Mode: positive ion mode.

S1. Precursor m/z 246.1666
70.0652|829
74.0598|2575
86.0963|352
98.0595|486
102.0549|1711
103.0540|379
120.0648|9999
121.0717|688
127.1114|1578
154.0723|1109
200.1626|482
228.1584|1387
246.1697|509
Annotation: Not annotated. RT = 6.2 min

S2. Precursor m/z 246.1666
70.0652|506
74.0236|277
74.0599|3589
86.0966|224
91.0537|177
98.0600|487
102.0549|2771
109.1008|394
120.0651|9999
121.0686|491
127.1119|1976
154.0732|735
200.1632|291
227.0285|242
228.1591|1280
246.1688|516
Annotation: No confident match or formula. RT = 6.2 min

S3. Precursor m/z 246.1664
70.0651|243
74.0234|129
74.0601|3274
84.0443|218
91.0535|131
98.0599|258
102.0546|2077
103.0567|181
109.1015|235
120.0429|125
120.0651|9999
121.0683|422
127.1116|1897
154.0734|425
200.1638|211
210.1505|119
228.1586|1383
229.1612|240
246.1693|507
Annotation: Unassigned. RT = 6.2 min

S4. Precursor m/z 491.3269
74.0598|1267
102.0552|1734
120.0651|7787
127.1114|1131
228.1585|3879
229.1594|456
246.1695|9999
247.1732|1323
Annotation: The ion at 246.1695 would be the monomer if this is a proton-bound dimer. Small ions: 120.0651 C4H10NO3+, 102.0552 C4H8NO2+, 74.0598 C3H8NO+. RT = 6.3 min

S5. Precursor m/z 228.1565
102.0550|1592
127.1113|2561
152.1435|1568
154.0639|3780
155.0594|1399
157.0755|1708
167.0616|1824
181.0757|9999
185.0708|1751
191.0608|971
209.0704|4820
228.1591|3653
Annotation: Unassigned. RT = 6.3 min

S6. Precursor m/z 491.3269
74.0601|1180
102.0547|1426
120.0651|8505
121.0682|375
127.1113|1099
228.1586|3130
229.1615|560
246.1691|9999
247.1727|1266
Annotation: The ion at 246.1691 would be the monomer if this is a proton-bound dimer. Small ions: 120.0651 C4H10NO3+, 102.0547 C4H8NO2+, 74.0601 C3H8NO+. RT = 6.3 min

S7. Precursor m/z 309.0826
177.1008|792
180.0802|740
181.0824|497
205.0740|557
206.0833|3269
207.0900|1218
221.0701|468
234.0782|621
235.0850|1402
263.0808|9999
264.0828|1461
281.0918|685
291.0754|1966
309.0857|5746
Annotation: Ranked ion formulas (unconfirmed): C15H12F3N2O2+, score 0.26. RT = 6.3 min

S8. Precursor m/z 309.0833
180.0795|539 C13H10N+ (C4H3NO4 lost)
205.0755|785 C14H9N2+ (C3H4O4 lost)
206.0830|2973
207.0891|1413
208.0750|447 C14H10NO+ (C3H3NO3 lost)
217.0751|551 C15H9N2+ (C2H4O4 lost)
221.0705|409 C14H9N2O+ (C3H4O3 lost)
232.0618|336
233.0684|252
234.0776|598
235.0854|1149 C15H11N2O+ (C2H2O3 lost)
263.0803|9999 C16H11N2O2+ (CH2O2 lost)
264.0853|1759
265.0872|306
291.0745|2119 C17H11N2O3+ (H2O lost)
292.0794|373
309.0858|5546 C17H13N2O4+ precursor
Annotation: [M+H]+ of C17H12N2O4, probably Flazin, O=C(O)c1cc2c([nH]c3ccccc32)c(-c2ccc(CO)o2)n1. Estimated probability 0.81. RT = 6.4 min.
Ranked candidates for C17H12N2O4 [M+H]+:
- 81% Flazin, O=C(O)c1cc2c([nH]c3ccccc32)c(-c2ccc(CO)o2)n1
- 19% something else

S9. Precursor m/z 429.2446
86.0961|1638 C5H12N+
130.0645|1185 C9H8N+
132.0805|923 C9H10N+
144.0803|3064 C10H10N+
157.0763|925 C10H9N2+
158.0836|6118
159.0892|1163
169.0755|398 C11H9N2+
170.0850|579
171.0915|4550 C11H11N2+
172.0951|329
184.1119|446 C13H14N+
185.0919|442 C8H13N2O3+
198.1181|787
199.0867|573 C12H11N2O+
210.1272|684 C15H16N+
227.1534|6381 C15H19N2+
228.1562|891
268.1521|381
298.1754|6884 C14H24N3O4+ (C9H9N lost)
299.1790|1030
312.1707|1484 C18H22N3O2+ (C5H11NO2 lost)
316.1648|2157 C17H22N3O3+ (C6H11NO lost)
317.1706|358
429.2493|9999 C23H33N4O4+ precursor
Annotation: Likely formula C23H32N4O4 ([M+H]+, ion C23H33N4O4+). Estimated probability 0.85. RT = 6.5 min

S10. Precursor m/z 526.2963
70.0652|2477 C4H8N+
86.0961|806 C5H12N+
130.0647|564 C9H8N+
144.0802|1759 C10H10N+
158.0834|2578
159.0890|525
168.0790|419
171.0910|6240 C11H11N2+
172.0952|828
181.0967|2400 C9H13N2O2+
184.0992|437
199.0877|507 C12H11N2O+
210.1279|508 C15H16N+
215.1386|4123 C10H19N2O3+
216.1414|660
227.1543|4970 C15H19N2+
228.1572|668
239.1535|481 C16H19N2+
267.1505|641 C17H19N2O+
268.1460|1438
284.1762|851 C17H22N3O+
312.1697|2873 C18H22N3O2+
313.1724|578
395.2291|2240
413.2179|768 C22H29N4O4+ (C6H11NO lost)
526.3022|9999 C28H40N5O5+ precursor
Annotation: Tentative composition C28H40N5O5+. Estimated probability 0.66. RT = 6.5 min.
Ranked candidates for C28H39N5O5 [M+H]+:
- 11% CC(C)CC1NC(C(=O)NCC(=O)N2CCCC2C(=O)NC(C(=O)O)C(C)C)Cc2c[nH]c3cccc1c23 (in silico)
- 89% something else

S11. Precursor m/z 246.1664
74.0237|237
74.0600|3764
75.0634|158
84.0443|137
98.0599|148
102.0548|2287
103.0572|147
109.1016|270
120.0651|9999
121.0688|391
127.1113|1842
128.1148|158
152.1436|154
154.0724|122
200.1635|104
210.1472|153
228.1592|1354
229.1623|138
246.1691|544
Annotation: Unassigned. RT = 6.5 min

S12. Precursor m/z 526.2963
70.0651|1407 C4H8N+
86.0961|759 C5H12N+
127.0863|186
130.0643|468 C9H8N+
144.0800|1532 C10H10N+
153.1029|201
157.0762|248 C10H9N2+
158.0835|2629
159.0891|405
168.0802|345 C12H10N+
169.0765|220
170.0821|233 C8H12NO3+
171.0909|5620 C11H11N2+
172.0942|663
181.0968|1955 C9H13N2O2+
183.0909|234 C12H11N2+
184.1005|339
198.1256|192
199.0861|478 C12H11N2O+
210.1264|464 C15H16N+
215.1381|3208 C10H19N2O3+
216.1412|334
227.1537|4660 C15H19N2+
228.1576|851
239.1541|385 C16H19N2+
255.1458|410 C11H19N4O3+
267.1489|593 C17H19N2O+
268.1444|812 C16H18N3O+
284.1756|640 C17H22N3O+
296.1408|361 C17H18N3O2+
312.1709|2212 C18H22N3O2+
313.1740|625
395.2282|1686 C19H31N4O5+ (C9H9N lost)
396.2306|428
413.2173|691 C22H29N4O4+ (C6H11NO lost)
526.3018|9999 C28H40N5O5+ precursor
Annotation: Tentative composition C28H40N5O5+. Estimated probability 0.66. RT = 6.5 min.
Ranked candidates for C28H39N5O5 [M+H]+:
- 11% CC(C)CC1NC(C(=O)NCC(=O)N2CCCC2C(=O)NC(C(=O)O)C(C)C)Cc2c[nH]c3cccc1c23 (in silico)
- 89% something else

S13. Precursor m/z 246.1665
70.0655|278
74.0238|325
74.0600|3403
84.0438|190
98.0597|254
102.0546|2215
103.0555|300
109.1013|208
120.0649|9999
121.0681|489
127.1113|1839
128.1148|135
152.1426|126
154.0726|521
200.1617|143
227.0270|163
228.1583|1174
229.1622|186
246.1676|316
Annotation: Unassigned. RT = 6.5 min

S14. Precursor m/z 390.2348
72.0806|482 C4H10N+
86.0966|465 C5H12N+
91.0543|681 C7H7+
98.0963|533 C6H12N+
105.0702|831 C8H9+
120.0806|4108 C8H10N+
130.0657|896 C9H8N+
131.0718|735
132.0804|7104 C9H10N+
133.0828|552
188.1428|9999 C13H18N+
189.1462|1333
231.1505|1040 C14H19N2O+ (C7H13NO3 lost)
245.1662|825 C15H21N2O+ (C6H11NO3 lost)
257.1277|702 C15H17N2O2+ (C6H15NO2 lost)
273.1592|1590 C16H21N2O2+ (C5H11NO2 lost)
277.1546|3930 C15H21N2O3+ (C6H11NO lost)
278.1574|478
390.2402|7319 C21H32N3O4+ precursor
Annotation: Tentative composition C21H32N3O4+. Estimated probability 0.78. RT = 6.5 min

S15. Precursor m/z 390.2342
69.0697|297
72.0811|321
86.0964|415 C5H12N+
91.0536|346
98.0963|457 C6H12N+
105.0691|1076 C8H9+
117.0563|333
118.0643|327
119.0713|432 C5H11O3+
120.0805|4121 C8H10N+
129.0683|283
130.0643|713 C9H8N+
131.0726|402
132.0802|8315 C9H10N+
133.0831|671
143.0856|686 C11H11+
146.0961|371
188.1428|9999 C13H18N+
189.1463|1306
231.1486|955 C14H19N2O+ (C7H13NO3 lost)
245.1643|1112 C15H21N2O+ (C6H11NO3 lost)
257.1291|396
273.1591|2049 C16H21N2O2+ (C5H11NO2 lost)
274.1601|295
277.1543|4338 C15H21N2O3+ (C6H11NO lost)
278.1576|456
390.2390|7065 C21H32N3O4+ precursor
Annotation: Tentative composition C21H32N3O4+. Estimated probability 0.78. RT = 6.5 min

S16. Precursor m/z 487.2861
70.0654|3869 C4H8N+
86.0966|242
91.0535|236
98.0966|525 C6H12N+
105.0695|1899 C8H9+
106.0729|245
120.0806|687 C8H10N+
127.0861|710 C6H11N2O+
129.0688|305
130.0640|289
132.0803|7880 C9H10N+
133.0838|925
146.0959|300
155.0815|316
160.0771|356
169.1336|374
188.1427|9999 C13H18N+
189.1025|695 C11H13N2O+
189.1458|1160
215.1385|9521 C10H19N2O3+
216.1413|1394
217.1696|547 C14H21N2+
229.1333|4689 C14H17N2O+
230.1367|842
245.1643|3942 C15H21N2O+
246.1683|629
257.1279|424 C15H17N2O2+
272.1592|275
273.1588|2544 C16H21N2O2+
274.1627|627
370.2126|264
374.2067|1293 C20H28N3O4+ (C6H11NO lost)
375.2089|386
441.2831|250
469.2802|267
487.2908|8588 C26H39N4O5+ precursor
Annotation: Likely formula C26H38N4O5 ([M+H]+, ion C26H39N4O5+). Estimated probability 0.76. RT = 6.6 min

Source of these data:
Species: Burkholderia
Acquired on: impact
This injection: time: 48 h; extract: ethyl acetate; medium: LB
Data set: Burkholderia trimethoprim LB
